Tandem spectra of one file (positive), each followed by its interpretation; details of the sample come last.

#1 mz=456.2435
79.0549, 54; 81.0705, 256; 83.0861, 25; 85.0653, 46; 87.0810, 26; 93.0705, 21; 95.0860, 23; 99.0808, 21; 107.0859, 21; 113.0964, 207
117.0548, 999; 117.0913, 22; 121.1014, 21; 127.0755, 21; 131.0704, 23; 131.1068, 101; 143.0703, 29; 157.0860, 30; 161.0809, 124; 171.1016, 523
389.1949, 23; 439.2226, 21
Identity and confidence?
C19H38NO11+; most likely C19H34O11 as [M+NH4]+. No structure assigned. Eluted at 509 s.
Annotated peaks: 171.1016 C9H15O3+; 161.0809 C7H13O4+; 131.1068 C7H15O2+; 117.0548 C5H9O3+; 113.0964 C7H13O+; 85.0653 C5H9O+; 81.0705 C6H9+; 79.0549 C6H7+

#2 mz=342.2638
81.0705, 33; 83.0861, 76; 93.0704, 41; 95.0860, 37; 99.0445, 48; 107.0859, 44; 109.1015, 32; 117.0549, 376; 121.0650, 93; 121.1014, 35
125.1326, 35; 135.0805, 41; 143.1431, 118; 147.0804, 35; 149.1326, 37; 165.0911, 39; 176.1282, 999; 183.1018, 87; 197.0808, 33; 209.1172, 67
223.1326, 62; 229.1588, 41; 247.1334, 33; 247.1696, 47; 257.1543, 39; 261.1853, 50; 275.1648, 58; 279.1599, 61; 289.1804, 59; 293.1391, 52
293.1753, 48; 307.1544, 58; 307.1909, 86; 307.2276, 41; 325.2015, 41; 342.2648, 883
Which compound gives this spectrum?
Ion formula probably C19H36NO4+. Eluted at 529 s.
Annotated peaks: 342.2648 precursor; 307.2276 C19H31O3+ loss of H2O + NH3; 261.1853 C17H25O2+ loss of C2H11NO2; 247.1696 C16H23O2+ loss of C3H13NO2; 229.1588 C16H21O+; 183.1018 C10H15O3+; 176.1282 C8H18NO3+; 143.1431 C9H19O+; 121.0650 C8H9O+; 117.0549 C5H9O3+; 107.0859 C8H11+; 99.0445 C5H7O2+; 93.0704 C7H9+; 83.0861 C6H11+
Candidates for C19H36NO4 [M]+, with the chance of each: CCCCCCCCC=CC(=O)OC(CC[N+](C)(C)C)CC(=O)O (in silico), p=0.12; something else, p=0.88

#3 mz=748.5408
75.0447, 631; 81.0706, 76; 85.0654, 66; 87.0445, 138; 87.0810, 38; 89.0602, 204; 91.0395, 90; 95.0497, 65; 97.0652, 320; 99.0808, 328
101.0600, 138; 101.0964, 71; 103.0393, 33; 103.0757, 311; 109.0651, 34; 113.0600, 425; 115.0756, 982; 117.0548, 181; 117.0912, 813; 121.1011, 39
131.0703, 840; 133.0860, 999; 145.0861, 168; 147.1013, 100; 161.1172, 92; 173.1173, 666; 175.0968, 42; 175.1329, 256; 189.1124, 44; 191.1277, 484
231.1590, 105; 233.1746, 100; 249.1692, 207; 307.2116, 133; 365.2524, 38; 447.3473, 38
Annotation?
C36H78NO14+; most likely C36H74O14 as [M+NH4]+. No structure assigned. Eluted at 534 s.
Annotated peaks: 307.2116 C15H31O6+; 249.1692 C12H25O5+; 233.1746 C12H25O4+; 231.1590 C12H23O4+; 191.1277 C9H19O4+; 189.1124 C9H17O4+; 175.1329 C9H19O3+; 175.0968 C8H15O4+; 173.1173 C9H17O3+; 161.1172 C8H17O3+; 147.1013 C7H15O3+; 145.0861 C7H13O3+; 131.0703 C6H11O3+; 117.0912 C6H13O2+; 117.0548 C5H9O3+; 115.0756 C6H11O2+; 113.0600 C6H9O2+; 103.0757 C5H11O2+; 101.0964 C6H13O+; 101.0600 C5H9O2+; 99.0808 C6H11O+; 97.0652 C6H9O+; 95.0497 C6H7O+; 91.0395 C3H7O3+; 89.0602 C4H9O2+; 87.0445 C4H7O2+; 85.0654 C5H9O+; 81.0706 C6H9+; 75.0447 C3H7O2+

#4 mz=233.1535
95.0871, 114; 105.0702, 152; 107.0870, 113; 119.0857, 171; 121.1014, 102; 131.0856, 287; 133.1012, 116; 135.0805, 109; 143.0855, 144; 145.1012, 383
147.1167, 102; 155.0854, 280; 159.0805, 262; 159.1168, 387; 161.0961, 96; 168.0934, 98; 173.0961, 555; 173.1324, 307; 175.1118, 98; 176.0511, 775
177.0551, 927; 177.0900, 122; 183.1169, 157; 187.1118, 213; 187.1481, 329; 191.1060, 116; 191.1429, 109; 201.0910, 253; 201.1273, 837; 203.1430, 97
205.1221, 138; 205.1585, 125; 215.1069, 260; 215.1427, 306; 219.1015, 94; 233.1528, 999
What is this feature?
Composition C15H21O2+; not identified further. Eluted at 539 s.
Annotated peaks: 233.1528 precursor; 215.1427 C15H19O+ loss of H2O; 205.1585 C14H21O+ loss of CO; 205.1221 C13H17O2+ loss of C2H4; 203.1430 C14H19O+ loss of CH2O; 201.1273 C14H17O+ loss of CH4O; 191.1429 C13H19O+ loss of C2H2O; 191.1060 C12H15O2+ loss of C3H6; 187.1481 C14H19+ loss of CH2O2; 187.1118 C13H15O+ loss of C2H6O; 183.1169 C14H15+ loss of CH6O2; 175.1118 C12H15O+ loss of C3H6O; 173.1324 C13H17+ loss of C2H4O2; 173.0961 C12H13O+ loss of C3H8O; 168.0934 C13H12+•; 161.0961 C11H13O+ loss of C4H8O; 159.1168 C12H15+ loss of C3H6O2; 159.0805 C11H11O+ loss of C4H10O; 155.0854 C12H11+ loss of C3H10O2; 147.1167 C11H15+ loss of C4H6O2; 145.1012 C11H13+ loss of C4H8O2; 143.0855 C11H11+ loss of C4H10O2; 131.0856 C10H11+; 119.0857 C9H11+; 105.0702 C8H9+

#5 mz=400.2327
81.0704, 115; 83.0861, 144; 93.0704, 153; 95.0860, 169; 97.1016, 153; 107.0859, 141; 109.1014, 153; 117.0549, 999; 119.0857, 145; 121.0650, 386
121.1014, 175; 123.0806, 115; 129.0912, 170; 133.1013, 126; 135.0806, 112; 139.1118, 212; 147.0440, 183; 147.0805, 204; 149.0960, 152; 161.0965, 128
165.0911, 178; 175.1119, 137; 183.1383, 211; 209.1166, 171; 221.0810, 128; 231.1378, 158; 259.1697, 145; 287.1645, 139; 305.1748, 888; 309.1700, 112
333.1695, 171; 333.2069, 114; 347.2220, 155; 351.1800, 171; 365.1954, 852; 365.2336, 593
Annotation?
C20H34NO7+; most likely C20H30O7 as [M+NH4]+. No structure assigned. Eluted at 541 s.
Annotated peaks: 365.1954 C20H29O6+ loss of H2O + NH3; 351.1800 C19H27O6+ loss of CH7NO; 333.1695 C19H25O5+ loss of CH9NO2; 309.1700 C17H25O5+ loss of C3H9NO2; 305.1748 C18H25O4+ loss of C2H9NO3; 287.1645 C18H23O3+; 259.1697 C17H23O2+; 209.1166 C12H17O3+; 183.1383 C11H19O2+; 175.1119 C12H15O+; 165.0911 C10H13O2+; 161.0965 C11H13O+; 149.0960 C10H13O+; 147.0805 C10H11O+; 147.0440 C9H7O2+; 139.1118 C9H15O+; 129.0912 C7H13O2+; 123.0806 C8H11O+; 121.0650 C8H9O+; 119.0857 C9H11+; 117.0549 C5H9O3+; 109.1014 C8H13+; 107.0859 C8H11+; 97.1016 C7H13+; 95.0860 C7H11+; 93.0704 C7H9+; 83.0861 C6H11+; 81.0704 C6H9+

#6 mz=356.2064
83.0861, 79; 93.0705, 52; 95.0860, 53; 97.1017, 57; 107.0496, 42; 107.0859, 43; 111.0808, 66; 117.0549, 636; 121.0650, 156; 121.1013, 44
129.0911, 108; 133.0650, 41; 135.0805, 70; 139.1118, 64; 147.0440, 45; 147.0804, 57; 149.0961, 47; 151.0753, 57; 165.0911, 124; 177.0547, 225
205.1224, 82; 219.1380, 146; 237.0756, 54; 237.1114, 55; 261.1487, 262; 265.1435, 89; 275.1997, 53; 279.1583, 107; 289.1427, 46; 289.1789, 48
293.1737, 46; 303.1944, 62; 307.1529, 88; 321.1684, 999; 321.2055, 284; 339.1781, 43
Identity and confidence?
C18H30NO6+; most likely C18H26O6 as [M+NH4]+. No structure assigned. Eluted at 543 s.
Annotated peaks: 289.1427 C17H21O4+ loss of CH9NO2; 279.1583 C16H23O4+ loss of C2H7NO2; 265.1435 C15H21O4+ loss of C3H9NO2; 261.1487 C16H21O3+ loss of C2H9NO3; 237.1114 C13H17O4+; 219.1380 C14H19O2+; 205.1224 C13H17O2+; 177.0547 C10H9O3+; 165.0911 C10H13O2+; 151.0753 C9H11O2+; 149.0961 C10H13O+; 147.0804 C10H11O+; 147.0440 C9H7O2+; 139.1118 C9H15O+; 133.0650 C9H9O+; 129.0911 C7H13O2+; 121.0650 C8H9O+; 117.0549 C5H9O3+; 111.0808 C7H11O+; 107.0859 C8H11+; 107.0496 C7H7O+; 97.1017 C7H13+; 95.0860 C7H11+; 93.0705 C7H9+; 83.0861 C6H11+

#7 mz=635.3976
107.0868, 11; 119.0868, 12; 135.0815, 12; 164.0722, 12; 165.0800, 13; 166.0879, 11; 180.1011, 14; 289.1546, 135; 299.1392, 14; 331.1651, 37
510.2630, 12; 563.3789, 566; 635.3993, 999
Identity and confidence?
Ion formula probably C30H60NaO12+. Eluted at 548 s.
Annotated peaks: 635.3993 precursor; 563.3789 C29H55O10+ loss of CH5NaO2
Candidates for C30H60O12 [M+Na]+, with the chance of each: CCCCCCCCCOCCOCCOCCOCCOCCOCCOCCOCCOCCOCCC(=O)O (in silico), p=0.15; something else, p=0.85

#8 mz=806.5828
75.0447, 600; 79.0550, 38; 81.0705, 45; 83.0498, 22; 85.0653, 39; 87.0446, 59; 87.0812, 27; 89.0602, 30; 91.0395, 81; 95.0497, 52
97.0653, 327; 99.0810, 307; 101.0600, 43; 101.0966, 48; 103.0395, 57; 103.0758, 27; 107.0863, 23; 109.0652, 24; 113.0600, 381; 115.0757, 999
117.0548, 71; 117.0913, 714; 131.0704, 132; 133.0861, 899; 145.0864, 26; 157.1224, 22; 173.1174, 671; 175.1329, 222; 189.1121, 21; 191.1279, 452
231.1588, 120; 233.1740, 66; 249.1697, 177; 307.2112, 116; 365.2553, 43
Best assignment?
C39H84NO15+; most likely C39H80O15 as [M+NH4]+. No structure assigned. Eluted at 551 s.
Annotated peaks: 307.2112 C15H31O6+; 249.1697 C12H25O5+; 233.1740 C12H25O4+; 231.1588 C12H23O4+; 191.1279 C9H19O4+; 175.1329 C9H19O3+; 173.1174 C9H17O3+; 131.0704 C6H11O3+; 117.0913 C6H13O2+; 117.0548 C5H9O3+; 115.0757 C6H11O2+; 113.0600 C6H9O2+; 103.0395 C4H7O3+; 101.0966 C6H13O+; 101.0600 C5H9O2+; 99.0810 C6H11O+; 97.0653 C6H9O+; 95.0497 C6H7O+; 91.0395 C3H7O3+; 87.0446 C4H7O2+; 81.0705 C6H9+; 75.0447 C3H7O2+

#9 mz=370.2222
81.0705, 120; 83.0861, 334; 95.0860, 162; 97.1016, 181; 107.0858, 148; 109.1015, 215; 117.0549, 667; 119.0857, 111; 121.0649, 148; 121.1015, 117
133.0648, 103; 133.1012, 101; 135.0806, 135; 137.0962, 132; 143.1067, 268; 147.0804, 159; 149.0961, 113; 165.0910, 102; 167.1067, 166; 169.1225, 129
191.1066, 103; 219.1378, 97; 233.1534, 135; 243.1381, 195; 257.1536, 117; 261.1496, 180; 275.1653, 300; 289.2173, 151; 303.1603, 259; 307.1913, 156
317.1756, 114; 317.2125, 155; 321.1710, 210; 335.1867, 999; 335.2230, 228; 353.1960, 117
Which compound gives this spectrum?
C19H32NO6+; most likely C19H28O6 as [M+NH4]+. No structure assigned. Eluted at 559 s.
Annotated peaks: 353.1960 C19H29O6+ loss of NH3; 317.1756 C19H25O4+ loss of 2 H2O + NH3; 307.1913 C18H27O4+ loss of CH5NO2; 275.1653 C17H23O3+ loss of C2H9NO3; 261.1496 C16H21O3+; 257.1536 C17H21O2+; 243.1381 C16H19O2+; 233.1534 C15H21O2+; 219.1378 C14H19O2+; 191.1066 C12H15O2+; 169.1225 C10H17O2+; 167.1067 C10H15O2+; 165.0910 C10H13O2+; 149.0961 C10H13O+; 147.0804 C10H11O+; 143.1067 C8H15O2+; 137.0962 C9H13O+; 133.0648 C9H9O+; 121.0649 C8H9O+; 119.0857 C9H11+; 117.0549 C5H9O3+; 109.1015 C8H13+; 107.0858 C8H11+; 97.1016 C7H13+; 95.0860 C7H11+; 83.0861 C6H11+; 81.0705 C6H9+

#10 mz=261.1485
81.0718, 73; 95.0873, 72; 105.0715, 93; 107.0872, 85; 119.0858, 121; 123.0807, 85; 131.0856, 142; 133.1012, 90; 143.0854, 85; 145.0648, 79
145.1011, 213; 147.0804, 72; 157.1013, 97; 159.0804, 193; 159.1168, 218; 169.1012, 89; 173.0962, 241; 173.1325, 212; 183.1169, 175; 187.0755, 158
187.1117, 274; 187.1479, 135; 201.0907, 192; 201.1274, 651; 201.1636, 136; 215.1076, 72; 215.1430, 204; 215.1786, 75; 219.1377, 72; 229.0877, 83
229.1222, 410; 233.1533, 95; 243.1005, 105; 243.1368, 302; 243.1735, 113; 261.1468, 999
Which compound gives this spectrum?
Neutral losses: CH4O to 229.1222, CH2O2 to 215.1430, C2H4O2 to 201.1274, C2H2O3 to 187.1479. By mass alone: 173.1325 C13H17+, 169.1012 C13H13+, 159.1168 C12H15+, 157.1013 C12H13+, 145.1011 C11H13+, 143.0854 C11H11+, 131.0856 C10H11+, 123.0807 C8H11O+, 119.0858 C9H11+. Formula: undetermined. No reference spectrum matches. Eluted at 566 s.

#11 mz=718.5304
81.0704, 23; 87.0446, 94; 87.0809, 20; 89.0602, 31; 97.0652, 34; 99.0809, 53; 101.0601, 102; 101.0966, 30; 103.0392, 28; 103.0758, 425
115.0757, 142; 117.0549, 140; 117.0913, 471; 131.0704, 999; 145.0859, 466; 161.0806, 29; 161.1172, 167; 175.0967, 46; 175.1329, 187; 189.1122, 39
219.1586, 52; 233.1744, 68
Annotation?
C35H76NO13+; most likely C35H72O13 as [M+NH4]+. No structure assigned. Eluted at 568 s.
Annotated peaks: 233.1744 C12H25O4+; 219.1586 C11H23O4+; 175.1329 C9H19O3+; 175.0967 C8H15O4+; 161.1172 C8H17O3+; 145.0859 C7H13O3+; 131.0704 C6H11O3+; 117.0913 C6H13O2+; 117.0549 C5H9O3+; 115.0757 C6H11O2+; 103.0758 C5H11O2+; 101.0601 C5H9O2+; 99.0809 C6H11O+; 87.0446 C4H7O2+
Candidates for C35H72O13 [M+NH4]+, with the chance of each: CC(O)COC(C)COC(C)COC(C)COC(C)COC(C)COC(C)COC(C)COC(C)COC(C)COC(C)COCCO (in silico), p=0.13; CC(CO)OCC(C)OCC(C)OCC(C)OCC(C)OCC(C)OCC(C)OCC(C)OCC(C)OCC(C)OCC(C)OCCO (in silico), p=0.05; something else, p=0.82

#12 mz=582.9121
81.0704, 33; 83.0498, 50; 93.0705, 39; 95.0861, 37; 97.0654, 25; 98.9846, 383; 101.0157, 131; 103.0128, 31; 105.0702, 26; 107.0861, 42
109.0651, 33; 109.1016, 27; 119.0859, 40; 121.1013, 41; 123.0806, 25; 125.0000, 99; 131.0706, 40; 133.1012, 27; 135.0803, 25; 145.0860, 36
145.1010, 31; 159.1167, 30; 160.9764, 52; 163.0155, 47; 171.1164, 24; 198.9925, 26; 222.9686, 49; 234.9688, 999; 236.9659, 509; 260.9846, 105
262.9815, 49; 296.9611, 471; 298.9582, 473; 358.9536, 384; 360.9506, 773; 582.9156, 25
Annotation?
Reads as inorganic or metal-containing ion. Eluted at 573 s.

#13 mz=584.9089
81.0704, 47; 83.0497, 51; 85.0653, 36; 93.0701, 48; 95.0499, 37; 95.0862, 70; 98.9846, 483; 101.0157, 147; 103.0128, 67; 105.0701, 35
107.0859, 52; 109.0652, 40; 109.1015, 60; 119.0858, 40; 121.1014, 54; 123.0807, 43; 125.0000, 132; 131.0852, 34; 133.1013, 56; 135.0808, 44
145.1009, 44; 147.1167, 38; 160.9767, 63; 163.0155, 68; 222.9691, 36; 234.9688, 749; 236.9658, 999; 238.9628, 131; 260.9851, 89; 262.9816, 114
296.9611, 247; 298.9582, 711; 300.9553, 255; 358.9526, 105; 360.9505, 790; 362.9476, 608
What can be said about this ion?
By mass alone: 109.1015 C8H13+, 107.0859 C8H11+. Formula: undetermined. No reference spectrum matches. Eluted at 574 s.

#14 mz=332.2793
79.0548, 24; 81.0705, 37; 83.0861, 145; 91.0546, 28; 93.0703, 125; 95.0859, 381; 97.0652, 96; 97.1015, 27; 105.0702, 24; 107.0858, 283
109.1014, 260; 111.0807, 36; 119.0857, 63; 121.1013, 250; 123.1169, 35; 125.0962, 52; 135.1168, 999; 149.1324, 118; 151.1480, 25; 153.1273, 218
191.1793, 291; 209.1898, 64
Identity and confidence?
C18H38NO4+; most likely C18H34O4 as [M+NH4]+. No structure assigned. Eluted at 578 s.
Annotated peaks: 153.1273 C10H17O+; 149.1324 C11H17+; 135.1168 C10H15+; 125.0962 C8H13O+; 119.0857 C9H11+; 109.1014 C8H13+; 107.0858 C8H11+; 97.0652 C6H9O+; 95.0859 C7H11+; 93.0703 C7H9+; 83.0861 C6H11+
Candidates for C18H34O4 [M+NH4]+, with the chance of each: CC(C)CC(C)(C#CC(C)(CC(C)C)OCCO)OCCO, p=0.29; something else, p=0.71

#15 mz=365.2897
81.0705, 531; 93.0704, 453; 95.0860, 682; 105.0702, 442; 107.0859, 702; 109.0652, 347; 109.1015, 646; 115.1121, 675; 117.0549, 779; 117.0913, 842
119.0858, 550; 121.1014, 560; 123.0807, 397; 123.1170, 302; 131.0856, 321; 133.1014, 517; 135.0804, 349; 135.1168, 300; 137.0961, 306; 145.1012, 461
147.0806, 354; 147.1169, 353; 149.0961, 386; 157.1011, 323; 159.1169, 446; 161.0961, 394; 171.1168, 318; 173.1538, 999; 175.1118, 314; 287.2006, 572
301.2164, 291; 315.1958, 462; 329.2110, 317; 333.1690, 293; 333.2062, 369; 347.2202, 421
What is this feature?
C19H41O6+; most likely C19H40O6 as [M+H]+. No structure assigned. Eluted at 582 s.
Annotated peaks: 175.1118 C12H15O+; 173.1538 C10H21O2+; 171.1168 C13H15+; 161.0961 C11H13O+; 159.1169 C12H15+; 157.1011 C12H13+; 149.0961 C10H13O+; 147.1169 C11H15+; 147.0806 C10H11O+; 145.1012 C11H13+; 137.0961 C9H13O+; 135.1168 C10H15+; 131.0856 C10H11+; 123.1170 C9H15+; 123.0807 C8H11O+; 119.0858 C9H11+; 117.0913 C6H13O2+; 117.0549 C5H9O3+; 115.1121 C7H15O+; 109.1015 C8H13+; 109.0652 C7H9O+; 107.0859 C8H11+; 105.0702 C8H9+; 95.0860 C7H11+; 93.0704 C7H9+; 81.0705 C6H9+

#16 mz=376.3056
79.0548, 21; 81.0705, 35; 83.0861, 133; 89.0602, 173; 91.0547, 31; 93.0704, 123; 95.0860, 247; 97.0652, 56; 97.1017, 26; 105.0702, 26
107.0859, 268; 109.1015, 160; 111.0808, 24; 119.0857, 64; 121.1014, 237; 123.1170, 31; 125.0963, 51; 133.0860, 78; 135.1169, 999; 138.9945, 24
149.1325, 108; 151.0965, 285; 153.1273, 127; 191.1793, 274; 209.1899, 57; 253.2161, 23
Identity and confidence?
C20H42NO5+; most likely C20H38O5 as [M+NH4]+. No structure assigned. Eluted at 583 s.
Annotated peaks: 191.1793 C14H23+; 153.1273 C10H17O+; 151.0965 C6H15O4+; 149.1325 C11H17+; 135.1169 C10H15+; 125.0963 C8H13O+; 119.0857 C9H11+; 109.1015 C8H13+; 107.0859 C8H11+; 97.0652 C6H9O+; 95.0860 C7H11+; 93.0704 C7H9+; 83.0861 C6H11+

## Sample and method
Source given for the study: environmental samples
Instrument: Q Exactive
Preparation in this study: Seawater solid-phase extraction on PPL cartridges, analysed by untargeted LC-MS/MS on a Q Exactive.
Material: coastal sea water DOM
Extract: PPL solid-phase extraction
Data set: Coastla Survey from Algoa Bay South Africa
